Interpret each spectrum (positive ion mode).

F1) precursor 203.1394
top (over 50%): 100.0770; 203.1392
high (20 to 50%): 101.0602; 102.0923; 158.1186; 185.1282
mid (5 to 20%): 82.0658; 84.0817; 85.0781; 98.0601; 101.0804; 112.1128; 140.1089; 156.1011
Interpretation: Ion C9H19N2O3+, likely [M+H]+ of C9H18N2O3; structure open. RT 23 s.
Peak assignments: 82.0658 C5H8N+; 84.0817 C5H10N+; 98.0601 C5H8NO+; 100.0770 C5H10NO+; 101.0602 C5H9O2+; 102.0923 C5H12NO+; 112.1128 C7H14N+ loss of C2H5NO3; 158.1186 C8H16NO2+ loss of CH3NO; 203.1392 precursor

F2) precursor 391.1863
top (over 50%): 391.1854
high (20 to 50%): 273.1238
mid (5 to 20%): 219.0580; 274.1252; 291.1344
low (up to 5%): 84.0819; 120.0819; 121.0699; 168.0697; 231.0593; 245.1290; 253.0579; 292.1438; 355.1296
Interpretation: Neutral losses: C6H10O4 to 245.1290. Small ions: 120.0819 C8H10N+. No formula scored well. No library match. RT 182 s.

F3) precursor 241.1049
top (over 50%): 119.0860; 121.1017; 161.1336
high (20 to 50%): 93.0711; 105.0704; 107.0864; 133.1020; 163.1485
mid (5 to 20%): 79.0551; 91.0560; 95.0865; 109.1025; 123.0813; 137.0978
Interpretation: Candidate ion formulas, none certain: C16H17S+ (score 0.56, explains 54%). Under C16H17S+: main product ions: 133.1020 C10H13+, 121.1017 C9H13+, 119.0860 C9H11+, 109.1025 C8H13+, 107.0864 C8H11+, 105.0704 C8H9+, 95.0865 C7H11+, 93.0711 C7H9+, 79.0551 C6H7+. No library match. RT 196 s.

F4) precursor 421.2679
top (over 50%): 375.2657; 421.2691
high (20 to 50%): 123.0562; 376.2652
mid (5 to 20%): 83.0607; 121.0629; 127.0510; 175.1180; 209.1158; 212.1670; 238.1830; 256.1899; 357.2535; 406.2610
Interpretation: Neutral losses: CH2O2 + H2O to 357.2535. Small ions: 127.0510 C5H7N2O2+, 123.0562 C6H7N2O+, 83.0607 C4H7N2+. No formula scored well. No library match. RT 300 s.

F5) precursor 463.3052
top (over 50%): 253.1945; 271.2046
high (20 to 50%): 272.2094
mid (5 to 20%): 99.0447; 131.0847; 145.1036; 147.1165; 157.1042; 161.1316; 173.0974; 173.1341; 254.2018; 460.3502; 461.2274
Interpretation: Ion C27H43O6+, likely [M+H]+ of C27H42O6; structure open. RT 325 s.

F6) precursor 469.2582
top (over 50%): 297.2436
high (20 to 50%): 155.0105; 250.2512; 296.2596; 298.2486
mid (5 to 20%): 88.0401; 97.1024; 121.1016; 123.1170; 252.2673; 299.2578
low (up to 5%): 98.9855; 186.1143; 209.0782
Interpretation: Ion C21H42O9P+, likely [M+H]+ of C21H41O9P; structure open. Likely class: Glycerophospholipids. RT 367 s.
Peak assignments: 97.1024 C7H13+; 98.9855 H4O4P+; 121.1016 C9H13+; 123.1170 C9H15+; 155.0105 C3H8O5P+; 297.2436 C18H33O3+

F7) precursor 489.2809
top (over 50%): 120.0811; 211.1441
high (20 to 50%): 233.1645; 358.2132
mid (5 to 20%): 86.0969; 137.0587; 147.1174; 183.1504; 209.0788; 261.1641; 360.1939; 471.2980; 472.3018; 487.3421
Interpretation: Small ions: 147.1174 C11H15+, 120.0811 C8H10N+, 86.0969 C5H12N+. Possible markers: 120.0811 (phenylalanine immonium), 86.0969 (leucine or isoleucine immonium). No formula scored well. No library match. RT 374 s.

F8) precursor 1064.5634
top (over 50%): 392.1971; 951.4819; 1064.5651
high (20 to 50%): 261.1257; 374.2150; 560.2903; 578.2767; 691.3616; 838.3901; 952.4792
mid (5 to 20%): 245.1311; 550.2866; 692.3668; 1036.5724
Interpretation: Tentatively Cyclolinopeptide D, CCC(C)C1NC(=O)C(Cc2c[nH]c3ccccc23)NC(=O)C(Cc2ccccc2)NC(=O)C(Cc2ccccc2)NC(=O)C2CCCN2C(=O)C(C(C)CC)NC(=O)C(C(C)CC)NC(=O)C(CC[S+](C)[O-])NC1=O or a related isomer (C57H77N9O9S, [M+H]+). Likely class: Carboxylic acids and derivatives. RT 384 s.
Peak assignments: 951.4819 C51H67N8O8S+; 952.4792 C50H66N9O8S+; 1036.5724 C56H78N9O8S+ loss of CO; 1064.5651 precursor
Structure candidates for C57H77N9O9S [M+H]+, most likely first: 19% Cyclolinopeptide D, CCC(C)C1NC(=O)C(Cc2c[nH]c3ccccc23)NC(=O)C(Cc2ccccc2)NC(=O)C(Cc2ccccc2)NC(=O)C2CCCN2C(=O)C(C(C)CC)NC(=O)C(C(C)CC)NC(=O)C(CC[S+](C)[O-])NC1=O; 15% CCC(C)C1NC(=O)C(Cc2c[nH]c3ccccc23)NC(=O)C(Cc2ccccc2)NC(=O)C(Cc2ccccc2)NC(=O)C2CCCN2C(=O)C(CC(C)C)NC(=O)C(CC(C)C)NC(=O)C(CC[S+](C)[O-])NC1=O; 66% other

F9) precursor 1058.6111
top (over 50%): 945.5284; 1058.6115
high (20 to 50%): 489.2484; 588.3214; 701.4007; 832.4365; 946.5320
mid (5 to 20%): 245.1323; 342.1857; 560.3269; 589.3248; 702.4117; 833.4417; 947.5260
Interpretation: Ion C56H84N9O9S+, likely [M+H]+ of C56H83N9O9S; structure open. Likely class: Carboxylic acids and derivatives. RT 409 s.
Peak assignments: 945.5284 C50H73N8O8S+; 946.5320 C54H72N7O6S+; 947.5260 C53H71N8O6S+; 1058.6115 precursor
Structure candidates for C56H83N9O9S [M+H]+, most likely first: 47% Cyclolinopeptide B, CCC(C)C1NC(=O)C(C(C)C)NC(=O)C(Cc2ccccc2)NC(=O)C(Cc2ccccc2)NC(=O)C2CCCN2C(=O)C2CCCN2C(=O)C(C(C)CC)NC(=O)C(CC(C)C)NC(=O)C(CCSC)NC1=O; 13% CCC(C)C1NC(=O)C(CCSC)NC(=O)C(C(C)CC)NC(=O)C(C(C)C)NC(=O)C(Cc2ccccc2)NC(=O)C(Cc2ccccc2)NC(=O)C2CCCN2C(=O)C2CCCN2C(=O)C(C(C)CC)NC1=O; 40% other

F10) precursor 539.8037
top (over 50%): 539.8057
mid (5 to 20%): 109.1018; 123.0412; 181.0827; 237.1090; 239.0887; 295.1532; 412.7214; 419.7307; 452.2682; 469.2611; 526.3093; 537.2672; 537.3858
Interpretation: Small ions: 109.1018 C8H13+. No formula scored well. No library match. RT 423 s.

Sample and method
Sample origin: Ceratotherium simum simum
MS platform: maXis
Preparation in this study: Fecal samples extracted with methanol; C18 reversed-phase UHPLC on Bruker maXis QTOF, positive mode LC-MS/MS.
Material: feces
Extract: methanol
Method: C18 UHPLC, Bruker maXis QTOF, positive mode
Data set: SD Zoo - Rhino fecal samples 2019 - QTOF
Tags: rhino, transition, fecal metabolome
